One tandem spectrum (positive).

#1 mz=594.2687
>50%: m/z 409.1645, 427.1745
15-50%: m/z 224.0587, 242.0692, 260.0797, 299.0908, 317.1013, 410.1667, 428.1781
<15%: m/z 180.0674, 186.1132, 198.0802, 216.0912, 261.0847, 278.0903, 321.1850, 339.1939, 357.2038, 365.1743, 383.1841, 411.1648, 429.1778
Candidate ion formulas, none certain: C26H45NO12P+, score 0.15. RT = 4.3 min

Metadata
Source given for the study: Homo sapiens
Instrument: maXis
Project: Mattress Dust
Keywords: asthma
MassIVE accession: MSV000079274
